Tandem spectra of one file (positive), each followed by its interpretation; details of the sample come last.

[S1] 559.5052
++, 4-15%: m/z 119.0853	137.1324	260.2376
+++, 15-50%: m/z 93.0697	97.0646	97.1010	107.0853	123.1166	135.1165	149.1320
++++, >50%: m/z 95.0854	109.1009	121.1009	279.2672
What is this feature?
Tentative composition C37H67O3+. This ion alone may not settle the call. Estimated probability 0.82. Retention 56.6 min.
Annotated peaks: 93.0697: C7H9+; 95.0854: C7H11+; 97.0646: C6H9O+; 97.1010: C7H13+; 107.0853: C8H11+; 109.1009: C8H13+; 119.0853: C9H11+; 121.1009: C9H13+; 123.1166: C9H15+; 135.1165: C10H15+; 137.1324: C10H17+; 149.1320: C11H17+; 279.2672: C19H35O+

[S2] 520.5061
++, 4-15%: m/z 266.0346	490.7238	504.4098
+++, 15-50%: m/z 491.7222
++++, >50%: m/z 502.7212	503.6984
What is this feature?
Composition C34H66NO2+; not identified further. A better scan would help confirm this. Much of the strong signal is not assigned to this ion. Retention 56.6 min.

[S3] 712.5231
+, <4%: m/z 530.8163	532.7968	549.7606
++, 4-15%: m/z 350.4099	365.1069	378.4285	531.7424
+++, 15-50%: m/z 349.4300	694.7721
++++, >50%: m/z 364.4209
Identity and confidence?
Composition C40H75NO7P+; not identified further. A better scan would help confirm this. Much of the strong signal is not assigned to this ion. Retention 56.8 min.

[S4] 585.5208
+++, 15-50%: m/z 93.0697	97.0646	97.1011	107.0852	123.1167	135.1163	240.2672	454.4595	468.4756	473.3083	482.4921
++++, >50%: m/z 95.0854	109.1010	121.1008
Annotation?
Tentative composition C39H69O3+. This ion alone may not settle the call. Estimated probability 0.62. Retention 56.9 min.
Annotated peaks: 93.0697: C7H9+; 95.0854: C7H11+; 97.0646: C6H9O+; 97.1011: C7H13+; 107.0852: C8H11+; 109.1010: C8H13+; 121.1008: C9H13+; 123.1167: C9H15+; 135.1163: C10H15+

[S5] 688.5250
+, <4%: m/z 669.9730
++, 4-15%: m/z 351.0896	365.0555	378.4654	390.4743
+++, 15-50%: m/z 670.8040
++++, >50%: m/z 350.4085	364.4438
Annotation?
Tentative composition C38H75NO7P+. Much of the strong signal is not assigned to this ion. Retention 57.1 min.

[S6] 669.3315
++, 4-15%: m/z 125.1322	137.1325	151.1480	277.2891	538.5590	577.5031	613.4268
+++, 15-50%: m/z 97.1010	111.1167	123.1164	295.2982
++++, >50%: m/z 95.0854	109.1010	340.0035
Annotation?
Fragments with one fitting formula: 151.1480 C11H19+, 137.1325 C10H17+, 125.1322 C9H17+, 123.1164 C9H15+, 111.1167 C8H15+, 109.1010 C8H13+, 97.1010 C7H13+, 95.0854 C7H11+. No formula scored well. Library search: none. Retention 57.1 min.

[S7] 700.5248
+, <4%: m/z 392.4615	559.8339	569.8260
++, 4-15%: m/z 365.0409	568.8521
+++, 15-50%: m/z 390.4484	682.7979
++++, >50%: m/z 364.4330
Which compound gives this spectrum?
Tentative composition C39H75NO7P+. A better scan would help confirm this. Much of the strong signal is not assigned to this ion. Retention 57.4 min.

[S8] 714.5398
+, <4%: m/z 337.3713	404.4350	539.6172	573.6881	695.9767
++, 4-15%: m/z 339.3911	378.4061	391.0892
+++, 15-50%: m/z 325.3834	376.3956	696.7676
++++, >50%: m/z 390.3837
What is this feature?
Likely formula C40H76NO7P ([M+H]+, ion C40H77NO7P+). Likely class: Glycerophospholipids. A better scan would help confirm this. Estimated probability 0.93. Retention 57.4 min.
Annotated peaks: 325.3834: C23H49+; 376.3956: C26H50N+; 378.4061: C26H52N+

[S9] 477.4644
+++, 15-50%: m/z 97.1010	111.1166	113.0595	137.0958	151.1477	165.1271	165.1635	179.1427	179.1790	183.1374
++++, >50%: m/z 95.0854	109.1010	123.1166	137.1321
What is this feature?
Likely formula C32H60O2 ([M+H]+, ion C32H61O2+). Estimated probability 0.80. Retention 57.5 min.
Annotated peaks: 95.0854: C7H11+; 97.1010: C7H13+; 109.1010: C8H13+; 111.1166: C8H15+; 113.0595: C6H9O2+; 123.1166: C9H15+; 137.0958: C9H13O+; 137.1321: C10H17+; 151.1477: C11H19+; 165.1271: C11H17O+; 165.1635: C12H21+; 179.1427: C12H19O+; 179.1790: C13H23+; 183.1374: C11H19O2+

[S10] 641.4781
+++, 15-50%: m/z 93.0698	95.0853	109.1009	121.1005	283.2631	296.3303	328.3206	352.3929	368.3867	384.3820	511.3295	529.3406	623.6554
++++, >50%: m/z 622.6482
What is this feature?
Fragments with one fitting formula: 121.1005 C9H13+, 109.1009 C8H13+, 95.0853 C7H11+, 93.0698 C7H9+. No formula scored well. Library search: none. Retention 57.5 min.

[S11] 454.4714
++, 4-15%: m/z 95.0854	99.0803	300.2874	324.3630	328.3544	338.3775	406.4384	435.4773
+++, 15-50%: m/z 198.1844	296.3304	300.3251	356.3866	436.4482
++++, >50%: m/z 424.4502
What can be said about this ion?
Fragments with one fitting formula: 95.0854 C7H11+. Ranked ion formulas (unconfirmed): C28H60N3O+ (score 0.31, explains 74%). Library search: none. Retention 57.7 min.

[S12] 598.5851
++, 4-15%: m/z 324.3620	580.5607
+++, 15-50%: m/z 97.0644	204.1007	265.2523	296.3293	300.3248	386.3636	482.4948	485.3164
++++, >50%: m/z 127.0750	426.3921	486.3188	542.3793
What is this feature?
No formula scored well. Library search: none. Retention 57.7 min.

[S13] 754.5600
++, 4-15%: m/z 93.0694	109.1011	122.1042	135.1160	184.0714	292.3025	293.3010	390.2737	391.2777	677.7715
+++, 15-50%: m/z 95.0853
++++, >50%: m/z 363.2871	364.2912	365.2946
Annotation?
Fragments with one fitting formula: 135.1160 C10H15+, 109.1011 C8H13+, 95.0853 C7H11+, 93.0694 C7H9+. No formula scored well. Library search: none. Retention 57.7 min.

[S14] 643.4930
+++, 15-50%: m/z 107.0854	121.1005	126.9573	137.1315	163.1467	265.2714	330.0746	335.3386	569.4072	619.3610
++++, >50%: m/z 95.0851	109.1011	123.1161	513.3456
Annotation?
Tentative composition C40H67O6+. A better scan would help confirm this. Estimated probability 0.68. Retention 57.8 min.
Annotated peaks: 95.0851: C7H11+; 107.0854: C8H11+; 109.1011: C8H13+; 121.1005: C9H13+; 123.1161: C9H15+; 137.1315: C10H17+; 163.1467: C12H19+

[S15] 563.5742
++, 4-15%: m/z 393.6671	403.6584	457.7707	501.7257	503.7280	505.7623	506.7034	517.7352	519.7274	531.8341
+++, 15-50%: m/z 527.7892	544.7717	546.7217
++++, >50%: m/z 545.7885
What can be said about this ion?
Composition C38H75O2+; not identified further. A better scan would help confirm this. Retention 57.9 min.

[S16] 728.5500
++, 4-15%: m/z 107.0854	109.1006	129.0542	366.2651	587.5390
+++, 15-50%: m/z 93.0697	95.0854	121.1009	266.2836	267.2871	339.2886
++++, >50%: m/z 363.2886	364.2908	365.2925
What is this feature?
Fragments with one fitting formula: 121.1009 C9H13+, 109.1006 C8H13+, 107.0854 C8H11+, 95.0854 C7H11+, 93.0697 C7H9+. No formula scored well. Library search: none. Retention 58.0 min.

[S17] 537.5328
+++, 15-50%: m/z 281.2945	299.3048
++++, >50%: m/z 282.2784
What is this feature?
Likely N-[2-(hexadecanoylamino)ethyl]hexadecanamide, CCCCCCCCCCCCCCCC(=O)NCCNC(=O)CCCCCCCCCCCCCCC or a close isomer (C34H68N2O2, [M+H]+). Likely class: Fatty Acyls. Estimated probability 0.73. Retention 58.0 min.
Annotated peaks: 281.2945: C18H37N2+; 282.2784: C18H36NO+; 299.3048: C18H39N2O+
Chance of each structure for C34H68N2O2 [M+H]+: N-[2-(hexadecanoylamino)ethyl]hexadecanamide, CCCCCCCCCCCCCCCC(=O)NCCNC(=O)CCCCCCCCCCCCCCC, p=73%; 2-hexyl-N-[2-(2-hexyldecanoylamino)ethyl]decanamide, CCCCCCCCC(CCCCCC)C(=O)NCCNC(=O)C(CCCCCC)CCCCCCCC, p=4%; other, p=23%

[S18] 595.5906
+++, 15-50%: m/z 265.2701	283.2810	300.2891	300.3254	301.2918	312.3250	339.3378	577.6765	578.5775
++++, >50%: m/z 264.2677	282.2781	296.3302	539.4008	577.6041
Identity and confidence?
No formula scored well. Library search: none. Retention 58.2 min.

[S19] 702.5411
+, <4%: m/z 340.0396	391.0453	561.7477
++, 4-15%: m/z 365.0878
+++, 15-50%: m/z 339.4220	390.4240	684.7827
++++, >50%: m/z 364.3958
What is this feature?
Composition C39H77NO7P+; not identified further. A better scan would help confirm this. Retention 58.2 min.

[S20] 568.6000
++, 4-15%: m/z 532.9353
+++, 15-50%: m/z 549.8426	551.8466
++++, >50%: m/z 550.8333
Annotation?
Likely inorganic or metal-containing ion. A better scan would help confirm this. Estimated probability 0.78. Retention 58.3 min.

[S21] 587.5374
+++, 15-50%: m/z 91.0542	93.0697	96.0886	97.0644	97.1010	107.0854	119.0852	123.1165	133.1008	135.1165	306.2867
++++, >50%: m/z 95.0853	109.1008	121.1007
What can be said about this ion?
Tentative composition C39H71O3+. Estimated probability 0.71. Retention 58.6 min.
Annotated peaks: 91.0542: C7H7+; 93.0697: C7H9+; 95.0853: C7H11+; 97.0644: C6H9O+; 97.1010: C7H13+; 107.0854: C8H11+; 109.1008: C8H13+; 119.0852: C9H11+; 121.1007: C9H13+; 123.1165: C9H15+; 133.1008: C10H13+; 135.1165: C10H15+

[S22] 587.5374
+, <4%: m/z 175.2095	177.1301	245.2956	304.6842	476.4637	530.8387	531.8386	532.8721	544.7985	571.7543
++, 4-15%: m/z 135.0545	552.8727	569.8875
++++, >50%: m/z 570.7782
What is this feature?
Tentative composition C39H71O3+. A better scan would help confirm this. Much of the strong signal is not assigned to this ion. Retention 58.6 min.

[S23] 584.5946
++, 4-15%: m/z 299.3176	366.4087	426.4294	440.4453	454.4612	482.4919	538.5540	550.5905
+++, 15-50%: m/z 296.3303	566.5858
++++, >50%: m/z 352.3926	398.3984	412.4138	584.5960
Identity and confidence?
Tentative composition C37H78NO3+. Estimated probability 0.77. Retention 58.8 min.
Annotated peaks: 296.3303: C20H42N+; 352.3926: C24H50N+; 366.4087: C25H52N+; 398.3984: C25H52NO2+; 412.4138: C26H54NO2+; 426.4294: C27H56NO2+; 440.4453: C28H58NO2+; 454.4612: C29H60NO2+; 482.4919: C31H64NO2+; 538.5540: C35H72NO2+; 566.5858: C37H76NO2+; 584.5960: precursor

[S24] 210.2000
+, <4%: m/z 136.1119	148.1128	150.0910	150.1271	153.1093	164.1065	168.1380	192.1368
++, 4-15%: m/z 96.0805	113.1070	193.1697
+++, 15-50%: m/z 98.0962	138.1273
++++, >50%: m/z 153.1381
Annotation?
No formula scored well. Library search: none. Retention 58.9 min.

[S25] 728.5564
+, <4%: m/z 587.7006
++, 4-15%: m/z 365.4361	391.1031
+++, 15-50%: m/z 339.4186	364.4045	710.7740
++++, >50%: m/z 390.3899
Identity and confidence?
Composition C41H79NO7P+; not identified further. A better scan would help confirm this. Much of the strong signal is not assigned to this ion. Retention 59.0 min.

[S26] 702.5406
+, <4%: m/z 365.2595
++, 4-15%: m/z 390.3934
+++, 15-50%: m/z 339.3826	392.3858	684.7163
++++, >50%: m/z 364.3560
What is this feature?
A weak lead: PE 34:0, C39H78NO8P, [M+H-H2O]+. Estimated probability 0.63. Retention 59.2 min.
Annotated peaks: 364.3560: C24H46NO+; 392.3858: C26H50NO+

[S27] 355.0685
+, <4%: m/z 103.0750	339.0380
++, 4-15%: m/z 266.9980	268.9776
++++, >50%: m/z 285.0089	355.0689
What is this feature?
Likely siloxane background ion. Estimated probability 0.95. Retention 59.3 min.

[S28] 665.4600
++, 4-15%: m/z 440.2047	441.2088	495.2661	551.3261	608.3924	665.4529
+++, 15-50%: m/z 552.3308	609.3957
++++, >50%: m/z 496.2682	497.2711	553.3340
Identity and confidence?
Neutral losses: C4H8 to 609.3957. Ranked ion formulas (unconfirmed): C38H65O9+ (score 0.26, explains 86%). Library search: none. Retention 59.3 min.

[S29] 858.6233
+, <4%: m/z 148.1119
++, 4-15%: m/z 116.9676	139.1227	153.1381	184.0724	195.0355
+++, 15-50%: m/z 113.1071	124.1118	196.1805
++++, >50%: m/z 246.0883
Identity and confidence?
Fragments with one fitting formula: 153.1381 C9H17N2+, 139.1227 C8H15N2+, 124.1118 C8H14N+, 113.1071 C6H13N2+. No formula scored well. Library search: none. Retention 59.4 min.

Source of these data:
Organism or sample type: Homo sapiens
Instrument: LTQ Orbitrap Velos
Run details: material: primary human airway epithelial cells; treatment: icMERS-CoV infection; time: 24 h; method: lipidomics LC-MS/MS positive mode, HSS T3 column, LTQ Orbitrap Velos
Dataset: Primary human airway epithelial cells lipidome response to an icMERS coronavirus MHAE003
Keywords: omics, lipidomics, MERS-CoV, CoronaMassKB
